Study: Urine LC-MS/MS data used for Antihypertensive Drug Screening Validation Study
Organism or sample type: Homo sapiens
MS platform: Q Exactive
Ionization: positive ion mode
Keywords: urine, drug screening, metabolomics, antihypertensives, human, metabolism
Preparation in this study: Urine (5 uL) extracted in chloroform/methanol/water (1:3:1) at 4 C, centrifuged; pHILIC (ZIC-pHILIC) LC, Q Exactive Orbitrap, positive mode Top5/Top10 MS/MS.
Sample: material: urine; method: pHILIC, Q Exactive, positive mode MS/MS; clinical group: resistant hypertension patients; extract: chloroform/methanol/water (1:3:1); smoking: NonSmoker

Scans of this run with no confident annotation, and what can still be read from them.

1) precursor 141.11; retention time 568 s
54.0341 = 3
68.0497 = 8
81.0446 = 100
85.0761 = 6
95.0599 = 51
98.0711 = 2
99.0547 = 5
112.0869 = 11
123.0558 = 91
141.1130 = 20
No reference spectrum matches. Formula: undetermined.

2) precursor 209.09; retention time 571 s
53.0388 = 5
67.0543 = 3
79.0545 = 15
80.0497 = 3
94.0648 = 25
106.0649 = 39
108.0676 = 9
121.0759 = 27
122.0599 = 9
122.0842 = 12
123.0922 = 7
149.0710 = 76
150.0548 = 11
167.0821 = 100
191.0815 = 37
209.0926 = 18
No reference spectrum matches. Formula: undetermined. Low-mass fragments fit 167.0821 C8H11N2O2+, 123.0922 C7H11N2+, 122.0599 C7H8NO+, 121.0759 C7H9N2+, 106.0649 C7H8N+, 94.0648 C6H8N+, 79.0545 C6H7+.

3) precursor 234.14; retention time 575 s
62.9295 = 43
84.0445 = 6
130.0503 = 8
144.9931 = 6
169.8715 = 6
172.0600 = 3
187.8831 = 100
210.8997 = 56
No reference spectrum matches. Formula: undetermined.

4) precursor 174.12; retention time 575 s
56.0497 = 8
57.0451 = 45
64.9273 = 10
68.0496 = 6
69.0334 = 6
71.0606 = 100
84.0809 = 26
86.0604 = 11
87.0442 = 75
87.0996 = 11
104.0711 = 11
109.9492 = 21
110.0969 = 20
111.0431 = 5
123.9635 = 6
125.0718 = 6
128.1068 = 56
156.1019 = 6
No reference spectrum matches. Formula: undetermined.

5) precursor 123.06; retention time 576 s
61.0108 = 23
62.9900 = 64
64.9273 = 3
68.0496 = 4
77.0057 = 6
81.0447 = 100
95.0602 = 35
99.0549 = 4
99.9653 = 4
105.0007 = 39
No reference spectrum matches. Formula: undetermined.

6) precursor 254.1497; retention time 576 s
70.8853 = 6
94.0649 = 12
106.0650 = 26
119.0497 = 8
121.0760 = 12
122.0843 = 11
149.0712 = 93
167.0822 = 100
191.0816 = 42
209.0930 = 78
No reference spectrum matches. Formula: undetermined. Low-mass fragments fit 121.0760 C7H9N2+, 106.0650 C7H8N+, 94.0649 C6H8N+.

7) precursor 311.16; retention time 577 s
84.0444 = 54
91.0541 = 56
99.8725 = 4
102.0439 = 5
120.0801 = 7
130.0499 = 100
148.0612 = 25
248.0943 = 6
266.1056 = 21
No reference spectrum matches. Formula: undetermined. Low-mass fragments fit 130.0499 C5H8NO3+, 91.0541 C7H7+, 84.0444 C4H6NO+. Often a marker: 91.0541 (benzyl or tropylium), 84.0444 (glutamate or glutamine fragment); isomers are possible.

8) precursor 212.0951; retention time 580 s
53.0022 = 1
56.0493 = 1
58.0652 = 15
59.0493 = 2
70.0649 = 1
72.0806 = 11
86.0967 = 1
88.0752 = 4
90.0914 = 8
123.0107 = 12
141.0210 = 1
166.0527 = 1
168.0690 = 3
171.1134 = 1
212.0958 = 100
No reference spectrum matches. Formula: undetermined. Low-mass fragments fit 90.0914 C4H12NO+, 88.0752 C4H10NO+, 72.0806 C4H10N+, 59.0493 C3H7O+, 58.0652 C3H8N+.

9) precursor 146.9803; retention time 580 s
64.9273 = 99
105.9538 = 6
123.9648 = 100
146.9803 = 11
Likely inorganic or metal-containing ion. (p = 0.80)

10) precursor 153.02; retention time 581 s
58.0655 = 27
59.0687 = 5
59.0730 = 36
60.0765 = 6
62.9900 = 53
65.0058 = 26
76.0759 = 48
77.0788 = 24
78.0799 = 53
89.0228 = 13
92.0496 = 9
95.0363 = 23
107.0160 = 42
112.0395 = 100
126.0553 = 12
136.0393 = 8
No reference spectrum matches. Formula: undetermined. Low-mass fragments fit 92.0496 C6H6N+, 89.0228 C3H5O3+.

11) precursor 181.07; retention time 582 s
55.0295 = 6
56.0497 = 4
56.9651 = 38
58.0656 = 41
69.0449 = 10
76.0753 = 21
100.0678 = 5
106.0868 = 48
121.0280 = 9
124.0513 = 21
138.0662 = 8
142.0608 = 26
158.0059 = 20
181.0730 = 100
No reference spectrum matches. Formula: undetermined. Low-mass fragments fit 142.0608 C5H8N3O2+, 76.0753 C3H10NO+, 69.0449 C3H5N2+, 58.0656 C3H8N+, 56.0497 C3H6N+, 55.0295 C2H3N2+.

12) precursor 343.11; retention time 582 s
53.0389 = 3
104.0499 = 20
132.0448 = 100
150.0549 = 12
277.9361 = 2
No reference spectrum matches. Formula: undetermined. Low-mass fragments fit 104.0499 C7H6N+.

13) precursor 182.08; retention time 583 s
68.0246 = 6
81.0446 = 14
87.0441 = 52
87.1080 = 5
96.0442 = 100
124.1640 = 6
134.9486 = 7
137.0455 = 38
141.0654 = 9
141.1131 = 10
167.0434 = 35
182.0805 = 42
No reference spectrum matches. Formula: undetermined. Low-mass fragments fit 141.0654 C6H9N2O2+, 137.0455 C5H5N4O+, 96.0442 C5H6NO+, 87.0441 C4H7O2+.

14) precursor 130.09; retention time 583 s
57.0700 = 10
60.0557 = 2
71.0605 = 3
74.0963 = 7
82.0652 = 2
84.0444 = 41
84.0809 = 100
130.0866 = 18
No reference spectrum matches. Formula: undetermined.

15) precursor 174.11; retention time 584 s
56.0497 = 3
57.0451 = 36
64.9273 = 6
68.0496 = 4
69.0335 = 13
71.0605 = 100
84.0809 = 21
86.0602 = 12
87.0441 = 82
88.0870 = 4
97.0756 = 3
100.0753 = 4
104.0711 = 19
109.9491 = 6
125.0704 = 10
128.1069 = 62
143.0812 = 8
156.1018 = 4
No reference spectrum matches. Formula: undetermined. Low-mass fragments fit 143.0812 C6H11N2O2+, 104.0711 C4H10NO2+.

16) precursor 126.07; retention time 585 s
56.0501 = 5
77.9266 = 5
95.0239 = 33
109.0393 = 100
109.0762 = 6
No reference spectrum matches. Formula: undetermined.

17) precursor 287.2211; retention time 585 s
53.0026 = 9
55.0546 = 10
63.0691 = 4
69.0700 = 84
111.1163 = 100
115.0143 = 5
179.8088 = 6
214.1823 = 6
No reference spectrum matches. Formula: undetermined. Low-mass fragments fit 111.1163 C8H15+, 69.0700 C5H9+, 55.0546 C4H7+.

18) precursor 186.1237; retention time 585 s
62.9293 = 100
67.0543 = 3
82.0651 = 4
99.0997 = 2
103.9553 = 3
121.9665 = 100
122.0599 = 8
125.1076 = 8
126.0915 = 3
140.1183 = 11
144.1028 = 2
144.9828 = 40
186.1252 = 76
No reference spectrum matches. Formula: undetermined. Low-mass fragments fit 140.1183 C7H14N3+, 125.1076 C7H13N2+.

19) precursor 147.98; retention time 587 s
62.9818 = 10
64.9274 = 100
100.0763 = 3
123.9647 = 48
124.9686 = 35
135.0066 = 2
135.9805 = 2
Likely inorganic or metal-containing ion. (p = 0.80)

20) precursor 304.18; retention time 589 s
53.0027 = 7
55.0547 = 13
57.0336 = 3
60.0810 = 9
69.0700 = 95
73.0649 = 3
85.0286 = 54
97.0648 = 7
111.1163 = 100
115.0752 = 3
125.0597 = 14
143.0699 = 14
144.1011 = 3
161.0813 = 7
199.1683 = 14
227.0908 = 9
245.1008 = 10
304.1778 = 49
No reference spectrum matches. Formula: undetermined. Low-mass fragments fit 125.0597 C7H9O2+, 111.1163 C8H15+, 97.0648 C6H9O+, 85.0286 C4H5O2+, 69.0700 C5H9+, 60.0810 C3H10N+, 55.0547 C4H7+. Often a marker: 85.0286 (the acylcarnitine marker); isomers are possible.

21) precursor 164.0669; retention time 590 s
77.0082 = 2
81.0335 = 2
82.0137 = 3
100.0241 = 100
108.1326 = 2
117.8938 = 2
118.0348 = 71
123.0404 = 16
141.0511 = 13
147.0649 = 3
Reads as magnesium adduct ion (MgC6H10N3O+). (p = 0.56)

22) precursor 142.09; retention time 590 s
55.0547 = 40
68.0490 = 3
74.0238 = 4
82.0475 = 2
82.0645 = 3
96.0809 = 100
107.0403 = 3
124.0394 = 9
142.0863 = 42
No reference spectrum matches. Formula: undetermined.

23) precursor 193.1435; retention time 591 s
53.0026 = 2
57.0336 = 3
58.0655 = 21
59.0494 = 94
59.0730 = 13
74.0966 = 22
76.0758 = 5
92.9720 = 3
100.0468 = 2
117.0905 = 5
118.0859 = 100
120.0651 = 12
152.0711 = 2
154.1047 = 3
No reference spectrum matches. Formula: undetermined. Low-mass fragments fit 120.0651 C4H10NO3+, 118.0859 C5H12NO2+, 74.0966 C4H12N+, 59.0494 C3H7O+, 58.0655 C3H8N+.

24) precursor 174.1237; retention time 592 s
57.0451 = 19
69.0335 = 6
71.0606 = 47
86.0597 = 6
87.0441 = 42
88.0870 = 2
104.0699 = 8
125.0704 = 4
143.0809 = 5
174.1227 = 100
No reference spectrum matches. Formula: undetermined. Low-mass fragments fit 87.0441 C4H7O2+, 86.0597 C4H8NO+, 71.0606 C3H7N2+, 69.0335 C4H5O+, 57.0451 C2H5N2+.

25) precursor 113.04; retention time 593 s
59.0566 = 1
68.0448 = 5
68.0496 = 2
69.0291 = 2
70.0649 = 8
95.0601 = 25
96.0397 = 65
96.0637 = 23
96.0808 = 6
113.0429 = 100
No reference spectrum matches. Formula: undetermined.
